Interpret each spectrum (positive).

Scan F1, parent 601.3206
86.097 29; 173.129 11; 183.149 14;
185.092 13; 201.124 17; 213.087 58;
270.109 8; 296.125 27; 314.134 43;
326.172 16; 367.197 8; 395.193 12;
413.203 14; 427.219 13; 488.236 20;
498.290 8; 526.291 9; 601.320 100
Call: Fragments with one fitting formula: 173.129 C8H17N2O2+, 86.097 C5H12N+. Candidate ion formulas, none certain: C26H45N6O10+, score 0.09. tR 224 s.

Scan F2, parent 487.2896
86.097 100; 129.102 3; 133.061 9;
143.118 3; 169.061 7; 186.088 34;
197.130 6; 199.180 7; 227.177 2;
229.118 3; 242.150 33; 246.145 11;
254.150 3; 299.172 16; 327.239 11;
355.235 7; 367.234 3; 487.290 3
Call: Likely formula C21H38N6O7 ([M+H]+, ion C21H39N6O7+). Likely class: Polypeptides. Estimated probability 0.88. tR 225 s.
Peak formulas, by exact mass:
m/z 86.097 C5H12N+
m/z 133.061 C4H9N2O3+
m/z 169.061 C7H9N2O3+
m/z 186.088 C7H12N3O3+
m/z 197.130 C10H17N2O2+
m/z 199.180 C11H23N2O+
m/z 242.150 C11H20N3O3+
m/z 246.145 C10H20N3O4+
m/z 299.172 C13H23N4O4+
m/z 327.239 C16H31N4O3+
m/z 355.235 C17H31N4O4+
m/z 487.290 C21H39N6O7+ (precursor)

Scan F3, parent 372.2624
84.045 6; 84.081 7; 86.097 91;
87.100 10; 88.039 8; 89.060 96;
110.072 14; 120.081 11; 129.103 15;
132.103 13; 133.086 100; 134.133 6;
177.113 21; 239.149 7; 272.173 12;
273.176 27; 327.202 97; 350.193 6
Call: Tentative composition C16H38NO8+. Likely class: Organooxygen compounds. Estimated probability 0.87. tR 243 s.
Peak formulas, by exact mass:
m/z 89.060 C4H9O2+
m/z 133.086 C6H13O3+
m/z 177.113 C8H17O4+
m/z 239.149 C10H23O6+
m/z 327.202 C14H31O8+ (loss of C2H7N)

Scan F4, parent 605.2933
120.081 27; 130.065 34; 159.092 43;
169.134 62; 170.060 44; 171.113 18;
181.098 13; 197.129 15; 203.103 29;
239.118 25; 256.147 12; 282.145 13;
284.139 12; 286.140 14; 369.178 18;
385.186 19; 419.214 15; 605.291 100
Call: Likely formula C28H40N6O9 ([M+H]+, ion C28H41N6O9+). Likely class: Polypeptides. Estimated probability 0.88. tR 252 s.
Peak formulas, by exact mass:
m/z 120.081 C8H10N+
m/z 130.065 C9H8N+
m/z 159.092 C10H11N2+
m/z 169.134 C9H17N2O+
m/z 170.060 C11H8NO+
m/z 171.113 C8H15N2O2+
m/z 181.098 C9H13N2O2+
m/z 197.129 C10H17N2O2+
m/z 203.103 C8H15N2O4+
m/z 239.118 C15H15N2O+
m/z 256.147 C17H20O2+•
m/z 282.145 C13H20N3O4+
m/z 284.139 C16H18N3O2+
m/z 286.140 C12H20N3O5+
m/z 369.178 C16H25N4O6+
m/z 419.214 C17H31N4O8+
m/z 605.291 C28H41N6O9+ (precursor)
Chance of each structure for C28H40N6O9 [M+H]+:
CC(O)C(NC(=O)C(NC(=O)C(NC(=O)C1CCCN1C(=O)C(N)Cc1c[nH]c2ccccc12)C(C)O)C(C)O)C(=O)O (in silico) 21%
something else 79%

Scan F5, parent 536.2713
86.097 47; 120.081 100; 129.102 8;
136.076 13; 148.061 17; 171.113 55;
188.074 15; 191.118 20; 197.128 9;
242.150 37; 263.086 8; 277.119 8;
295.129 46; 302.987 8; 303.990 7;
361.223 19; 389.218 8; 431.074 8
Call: Tentative composition C25H38N5O8+. Estimated probability 0.80. tR 255 s.
Peak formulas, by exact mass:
m/z 86.097 C5H12N+
m/z 120.081 C8H10N+
m/z 129.102 C6H13N2O+
m/z 136.076 C8H10NO+
m/z 148.061 C5H10NO4+
m/z 171.113 C8H15N2O2+
m/z 191.118 C11H15N2O+
m/z 197.128 C10H17N2O2+
m/z 242.150 C11H20N3O3+
m/z 263.086 C21H11+
m/z 277.119 C14H17N2O4+
m/z 295.129 C14H19N2O5+

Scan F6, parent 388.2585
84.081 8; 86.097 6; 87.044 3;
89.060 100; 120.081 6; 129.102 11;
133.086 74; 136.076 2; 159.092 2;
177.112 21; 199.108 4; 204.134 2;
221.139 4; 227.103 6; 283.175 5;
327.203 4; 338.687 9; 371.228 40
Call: Fragments with one fitting formula: 133.086 C6H13O3+, 129.102 C6H13N2O+, 120.081 C8H10N+, 89.060 C4H9O2+, 86.097 C5H12N+, 84.081 C5H10N+. tR 257 s.

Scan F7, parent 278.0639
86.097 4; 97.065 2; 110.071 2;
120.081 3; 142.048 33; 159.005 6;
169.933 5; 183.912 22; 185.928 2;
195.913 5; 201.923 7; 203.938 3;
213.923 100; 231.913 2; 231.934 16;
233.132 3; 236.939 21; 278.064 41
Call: Ion formula C11H13NNaO6+; adduct and structure open. This ion alone may not settle the call. Much of the strong signal is not assigned to this ion. tR 269 s.

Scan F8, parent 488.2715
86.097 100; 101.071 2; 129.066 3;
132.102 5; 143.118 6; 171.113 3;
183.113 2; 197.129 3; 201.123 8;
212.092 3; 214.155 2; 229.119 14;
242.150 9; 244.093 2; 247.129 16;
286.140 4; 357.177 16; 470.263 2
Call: Fragments with one fitting formula: 143.118 C7H15N2O+, 86.097 C5H12N+. Candidate ion formulas, none certain: C21H38N5O8+, score 0.41. tR 271 s.

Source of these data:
Sample origin: Escherichia coli
Acquired on: Q Exactive
Study design: Benchmarking of a chelomics approach (post-column metal infusion to detect metal-binding compounds) against native metabolomics. Tested on E. coli Nissle culture extracts with domoic acid and on purified siderophore and domoic acid standards.
Sample metadata: strain: Nissle; method: chelomics with zinc; material: culture extract; treatment: domoic acid
Data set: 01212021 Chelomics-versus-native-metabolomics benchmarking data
Keywords: siderophore, benchmarking, metal-binding, domoic acid
